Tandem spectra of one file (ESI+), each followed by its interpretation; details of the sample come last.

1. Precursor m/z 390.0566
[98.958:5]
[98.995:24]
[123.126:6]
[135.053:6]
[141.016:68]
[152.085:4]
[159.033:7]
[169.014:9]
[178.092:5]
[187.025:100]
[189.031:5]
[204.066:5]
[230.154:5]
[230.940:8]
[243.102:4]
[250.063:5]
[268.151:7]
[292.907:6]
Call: Formula candidates: C17H16N3O4S2+ (score 0.27, explains 84%); C12H18NNaO10P+ (score 0.12, explains 80%). tR 1025 s.

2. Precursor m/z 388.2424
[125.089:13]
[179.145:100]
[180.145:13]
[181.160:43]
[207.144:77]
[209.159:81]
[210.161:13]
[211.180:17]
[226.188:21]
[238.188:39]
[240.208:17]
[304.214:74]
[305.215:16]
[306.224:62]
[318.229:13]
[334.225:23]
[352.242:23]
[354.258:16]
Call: Losses from the precursor: C6H10O5 to 226.188. tR 403 s.

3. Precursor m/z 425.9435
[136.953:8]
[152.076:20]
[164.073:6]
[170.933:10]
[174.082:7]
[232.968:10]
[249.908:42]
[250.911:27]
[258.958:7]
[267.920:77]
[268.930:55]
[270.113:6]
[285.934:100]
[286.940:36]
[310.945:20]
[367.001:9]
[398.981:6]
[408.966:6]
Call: Likely inorganic or metal-containing ion. tR 1007 s.

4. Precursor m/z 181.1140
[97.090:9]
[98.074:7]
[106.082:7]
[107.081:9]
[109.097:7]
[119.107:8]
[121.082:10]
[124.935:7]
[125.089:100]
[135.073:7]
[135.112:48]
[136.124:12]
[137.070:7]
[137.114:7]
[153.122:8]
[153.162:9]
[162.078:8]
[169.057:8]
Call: Fragments with one fitting formula: 119.107 C6H15O2+. tR 540 s.

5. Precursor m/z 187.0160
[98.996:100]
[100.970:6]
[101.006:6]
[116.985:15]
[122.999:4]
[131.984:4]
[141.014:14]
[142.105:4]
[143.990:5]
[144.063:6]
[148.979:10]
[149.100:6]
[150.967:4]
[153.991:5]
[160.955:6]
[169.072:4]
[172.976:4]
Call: Formula candidates: C6H7N2O3S+ (score 0.18, explains 41%). tR 906 s.

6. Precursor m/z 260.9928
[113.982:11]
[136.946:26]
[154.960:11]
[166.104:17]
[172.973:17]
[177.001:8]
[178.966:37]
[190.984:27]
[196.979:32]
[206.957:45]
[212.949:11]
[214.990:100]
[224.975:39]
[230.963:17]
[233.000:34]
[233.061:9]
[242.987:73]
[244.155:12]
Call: Losses from the precursor: CO to 233.000, CH2O2 + H2O to 196.979. tR 893 s.

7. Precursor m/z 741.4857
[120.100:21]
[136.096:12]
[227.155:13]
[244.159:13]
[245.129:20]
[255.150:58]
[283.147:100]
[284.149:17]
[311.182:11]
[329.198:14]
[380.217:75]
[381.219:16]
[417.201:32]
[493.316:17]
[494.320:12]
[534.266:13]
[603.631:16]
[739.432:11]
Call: Fragments with one fitting formula: 136.096 C5H14NO3+, 120.100 C5H14NO2+. tR 613 s.

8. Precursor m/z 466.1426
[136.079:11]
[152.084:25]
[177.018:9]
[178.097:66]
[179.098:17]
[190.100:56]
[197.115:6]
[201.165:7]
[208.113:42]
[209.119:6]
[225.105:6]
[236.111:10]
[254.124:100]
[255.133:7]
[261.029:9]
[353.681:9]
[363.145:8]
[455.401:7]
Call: Formula candidates: C24H24N3O5S+ (score 0.08, explains 90%). tR 1101 s.

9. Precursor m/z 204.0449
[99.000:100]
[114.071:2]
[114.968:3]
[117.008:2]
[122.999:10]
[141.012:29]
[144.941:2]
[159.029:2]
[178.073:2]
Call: Formula candidates: C6H10N3O3S+ (score 0.28, explains 72%). tR 1096 s.

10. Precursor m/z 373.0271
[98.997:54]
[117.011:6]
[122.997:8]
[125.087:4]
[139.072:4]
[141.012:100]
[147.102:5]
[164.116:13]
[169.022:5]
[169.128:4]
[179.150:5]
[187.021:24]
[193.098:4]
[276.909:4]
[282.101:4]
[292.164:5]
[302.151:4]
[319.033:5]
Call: Formula candidates: C6H16N4NaO9P2+ (score 0.34, explains 73%); C12H13N4O6S2+ (score 0.14, explains 67%). tR 941 s.

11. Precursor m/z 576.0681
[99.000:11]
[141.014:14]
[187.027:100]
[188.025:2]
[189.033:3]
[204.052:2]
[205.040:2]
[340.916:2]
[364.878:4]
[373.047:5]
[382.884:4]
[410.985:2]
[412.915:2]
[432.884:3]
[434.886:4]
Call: Formula candidates: C16H24N3O16P2+ (score 0.15, explains 91%). tR 1066 s.

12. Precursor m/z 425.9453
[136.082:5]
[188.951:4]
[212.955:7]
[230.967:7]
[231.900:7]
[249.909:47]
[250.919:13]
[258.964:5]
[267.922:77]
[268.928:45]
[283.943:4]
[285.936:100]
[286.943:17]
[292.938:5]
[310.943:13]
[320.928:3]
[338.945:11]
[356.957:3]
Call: Likely inorganic or metal-containing ion. tR 1094 s.

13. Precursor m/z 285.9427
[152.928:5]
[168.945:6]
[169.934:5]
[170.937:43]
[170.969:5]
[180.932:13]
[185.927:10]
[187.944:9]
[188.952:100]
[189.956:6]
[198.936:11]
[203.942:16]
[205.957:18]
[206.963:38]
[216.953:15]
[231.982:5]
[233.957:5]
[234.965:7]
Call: Likely inorganic or metal-containing ion. tR 1046 s.

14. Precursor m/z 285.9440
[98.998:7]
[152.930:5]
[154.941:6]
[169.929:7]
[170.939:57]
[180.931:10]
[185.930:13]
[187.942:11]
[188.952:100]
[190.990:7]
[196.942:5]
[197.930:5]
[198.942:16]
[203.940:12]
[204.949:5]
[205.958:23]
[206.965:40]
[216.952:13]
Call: Likely inorganic or metal-containing ion. tR 1081 s.

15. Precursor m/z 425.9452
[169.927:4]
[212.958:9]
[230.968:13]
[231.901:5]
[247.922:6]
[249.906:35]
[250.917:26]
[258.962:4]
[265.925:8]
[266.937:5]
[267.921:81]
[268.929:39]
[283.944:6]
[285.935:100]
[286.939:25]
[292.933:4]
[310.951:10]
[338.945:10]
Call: Likely inorganic or metal-containing ion. tR 1064 s.

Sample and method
Source given for the study: Colostethus panamansis
MS platform: maXis
Setting: dorsal skin
Extract: ethyl acetate
Medium: R2A broth
Data set: 3D molecular cartography of the Panamanian rocket frog Colostethus panamansis (Dendrobatidae)
Repository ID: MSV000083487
